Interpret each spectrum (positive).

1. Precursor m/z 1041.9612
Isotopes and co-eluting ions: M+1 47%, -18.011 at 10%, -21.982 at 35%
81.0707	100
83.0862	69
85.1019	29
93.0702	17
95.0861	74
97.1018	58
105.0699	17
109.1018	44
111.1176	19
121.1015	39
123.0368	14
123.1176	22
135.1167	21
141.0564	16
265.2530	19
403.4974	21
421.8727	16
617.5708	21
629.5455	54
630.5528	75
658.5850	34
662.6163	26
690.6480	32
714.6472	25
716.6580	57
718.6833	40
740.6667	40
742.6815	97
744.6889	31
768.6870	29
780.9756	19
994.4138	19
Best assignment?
The ion is C67H126NO6+. The selected precursor is its M+1 isotope peak. Retention time: 17.5 min. Energy setting: 25.

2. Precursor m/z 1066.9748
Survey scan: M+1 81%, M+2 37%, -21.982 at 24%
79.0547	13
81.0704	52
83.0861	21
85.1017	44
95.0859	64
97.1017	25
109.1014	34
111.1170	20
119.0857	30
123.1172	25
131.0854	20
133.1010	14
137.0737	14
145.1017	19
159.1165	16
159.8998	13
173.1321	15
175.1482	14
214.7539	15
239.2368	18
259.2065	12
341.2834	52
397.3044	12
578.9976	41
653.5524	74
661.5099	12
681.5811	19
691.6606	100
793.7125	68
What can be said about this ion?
Best ion formula, uncertain: C69H128NO6+. Likely class: Glycerolipids. Retention time: 17.6 min. Energy setting: 25.
Assigned peaks: 793.7125: C53H93O4+; 653.5524: C43H73O4+; 259.2065: C18H27O+; 175.1482: C13H19+; 145.1017: C11H13+; 133.1010: C10H13+; 131.0854: C10H11+; 123.1172: C9H15+; 119.0857: C9H11+; 111.1170: C8H15+; 109.1014: C8H13+; 97.1017: C7H13+; 95.0859: C7H11+; 85.1017: C6H13+; 83.0861: C6H11+; 81.0704: C6H9+; 79.0547: C6H7+

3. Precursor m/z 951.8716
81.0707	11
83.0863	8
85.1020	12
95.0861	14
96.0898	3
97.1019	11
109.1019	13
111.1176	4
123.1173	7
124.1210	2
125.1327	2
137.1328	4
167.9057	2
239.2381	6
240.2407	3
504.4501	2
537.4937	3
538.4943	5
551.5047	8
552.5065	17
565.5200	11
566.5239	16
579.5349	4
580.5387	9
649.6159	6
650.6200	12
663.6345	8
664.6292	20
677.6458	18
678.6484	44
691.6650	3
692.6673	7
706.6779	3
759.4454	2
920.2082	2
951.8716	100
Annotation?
Best ion formula, uncertain: C61H116NaO5+. Another ion of the same compound would help confirm this. The spectrum may be mixed. Retention time: 17.6 min. Energy setting: 25.

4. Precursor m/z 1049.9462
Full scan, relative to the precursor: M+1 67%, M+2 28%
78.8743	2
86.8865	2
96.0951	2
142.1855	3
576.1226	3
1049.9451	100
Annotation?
The ion is C67H126NaO6+. Another ion of the same compound would help confirm this. Retention time: 17.8 min. Energy setting: 25.

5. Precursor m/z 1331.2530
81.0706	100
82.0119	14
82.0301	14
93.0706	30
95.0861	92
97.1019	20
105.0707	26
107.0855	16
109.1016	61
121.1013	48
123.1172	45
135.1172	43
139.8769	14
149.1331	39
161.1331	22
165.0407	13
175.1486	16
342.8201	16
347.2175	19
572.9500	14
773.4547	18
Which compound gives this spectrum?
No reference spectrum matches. No formula scored well. Fragments with one fitting formula: 161.1331 C12H17+, 149.1331 C11H17+, 135.1172 C10H15+, 123.1172 C9H15+, 121.1013 C9H13+, 109.1016 C8H13+, 105.0707 C8H9+, 97.1019 C7H13+, 95.0861 C7H11+, 93.0706 C7H9+, 81.0706 C6H9+. Retention time: 18.0 min. Energy setting: 25.

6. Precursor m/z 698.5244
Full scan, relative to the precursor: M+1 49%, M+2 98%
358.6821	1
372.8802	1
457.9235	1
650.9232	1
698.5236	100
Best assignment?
Likely inorganic or metal-containing ion. Retention time: 18.0 min. Energy setting: 25.

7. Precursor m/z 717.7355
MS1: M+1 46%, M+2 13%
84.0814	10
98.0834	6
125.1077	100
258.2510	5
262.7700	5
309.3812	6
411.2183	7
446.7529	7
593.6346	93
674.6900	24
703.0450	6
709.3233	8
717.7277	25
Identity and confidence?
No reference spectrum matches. No formula scored well. Fragments with one fitting formula: 125.1077 C7H13N2+, 84.0814 C5H10N+. Retention time: 18.0 min. Energy setting: 25.

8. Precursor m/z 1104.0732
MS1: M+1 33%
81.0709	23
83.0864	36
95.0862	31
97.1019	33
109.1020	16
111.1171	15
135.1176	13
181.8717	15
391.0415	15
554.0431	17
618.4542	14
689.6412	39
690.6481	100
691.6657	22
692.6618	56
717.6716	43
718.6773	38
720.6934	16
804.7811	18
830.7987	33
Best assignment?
Best ion formula, uncertain: C71H140NO6+. The selected precursor is its M+1 isotope peak. Retention time: 18.2 min. Energy setting: 25.

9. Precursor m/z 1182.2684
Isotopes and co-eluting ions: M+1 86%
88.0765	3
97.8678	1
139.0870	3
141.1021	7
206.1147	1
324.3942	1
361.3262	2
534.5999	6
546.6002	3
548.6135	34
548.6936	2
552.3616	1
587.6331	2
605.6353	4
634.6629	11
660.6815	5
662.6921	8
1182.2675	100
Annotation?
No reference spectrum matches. No formula scored well. Fragments with one fitting formula: 139.0870 C7H11N2O+, 88.0765 C4H10NO+. Retention time: 18.3 min. Energy setting: 25.

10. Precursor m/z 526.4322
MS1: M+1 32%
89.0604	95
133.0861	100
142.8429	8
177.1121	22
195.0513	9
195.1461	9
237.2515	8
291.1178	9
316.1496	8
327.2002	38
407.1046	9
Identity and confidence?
Best ion formula, uncertain: C27H60NO8+. The call may need more than this one scan. Retention time: 19.2 min. Energy setting: 25.
Assigned peaks: 195.0513: C6H11O7+
Possible structures for C27H56O8 [M+NH4]+ (probability): CCCCCCCCCCCCCOCCOCCOCCOCCOCCOCCOCCO (0.13); CC(C)CCCCCCCCCCOCCOCCOCCOCCOCCOCCOCCO (0.10); other (0.77)

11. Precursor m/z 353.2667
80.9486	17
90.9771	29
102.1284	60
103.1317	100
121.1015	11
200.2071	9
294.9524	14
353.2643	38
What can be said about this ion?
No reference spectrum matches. No formula scored well. Fragments with one fitting formula: 121.1015 C9H13+, 102.1284 C6H16N+. The spectrum may be mixed. Retention time: 20.3 min. Energy setting: 25.

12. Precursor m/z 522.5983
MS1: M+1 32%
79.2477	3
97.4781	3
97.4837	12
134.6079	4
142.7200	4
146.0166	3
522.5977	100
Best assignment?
Best ion formula, uncertain: C36H76N+. A better scan would help confirm this. Retention time: 20.3 min. Energy setting: 25.

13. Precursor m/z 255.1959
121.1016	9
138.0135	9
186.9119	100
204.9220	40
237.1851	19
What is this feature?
Best ion formula, uncertain: C15H27O3+. Another ion of the same compound would help confirm this. Much of the strong signal is not assigned to this ion. The spectrum may be mixed. Retention time: 20.9 min. Energy setting: 25.

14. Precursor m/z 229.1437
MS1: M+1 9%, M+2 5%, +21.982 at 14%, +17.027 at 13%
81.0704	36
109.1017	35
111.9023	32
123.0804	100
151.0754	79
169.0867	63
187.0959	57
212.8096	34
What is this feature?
C12H21O4+; most likely C12H20O4 as [M+H]+. No structure assigned. Retention time: 21.2 min. Energy setting: 25.
Assigned peaks: 169.0867: C9H13O3+; 151.0754: C9H11O2+; 123.0804: C8H11O+; 109.1017: C8H13+; 81.0704: C6H9+

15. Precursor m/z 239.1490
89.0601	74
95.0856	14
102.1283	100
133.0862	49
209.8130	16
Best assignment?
Best ion formula, uncertain: C10H23O6+. Likely class: Organooxygen compounds. The spectrum may be mixed. Retention time: 21.7 min. Energy setting: 25.
Assigned peaks: 133.0862: C6H13O3+; 95.0856: C7H11+; 89.0601: C4H9O2+

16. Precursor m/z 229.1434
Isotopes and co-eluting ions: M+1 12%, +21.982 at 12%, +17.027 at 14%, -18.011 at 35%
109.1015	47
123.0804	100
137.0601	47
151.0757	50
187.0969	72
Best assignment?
C12H21O4+; most likely C12H20O4 as [M+H]+. No structure assigned. Retention time: 22.8 min. Energy setting: 25.
Assigned peaks: 187.0969: C9H15O4+; 151.0757: C9H11O2+; 123.0804: C8H11O+; 109.1015: C8H13+

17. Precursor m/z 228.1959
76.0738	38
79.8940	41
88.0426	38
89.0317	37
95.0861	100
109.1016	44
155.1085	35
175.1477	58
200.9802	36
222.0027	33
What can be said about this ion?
The ion is C13H26NO2+. The spectrum may be mixed. Retention time: 23.2 min. Energy setting: 25.

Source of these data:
Species: Homo sapiens
Mass spectrometer: Thermo Q Exactive Orbitrap
Medium: DMEM with 10% fetal bovine serum
Strain: RCC4
Genotype: STBD1 knockdown (shSTBD1)
Material: renal cancer cells
Method: positive ion mode
Extract: methanol-chloroform lipid extraction
Data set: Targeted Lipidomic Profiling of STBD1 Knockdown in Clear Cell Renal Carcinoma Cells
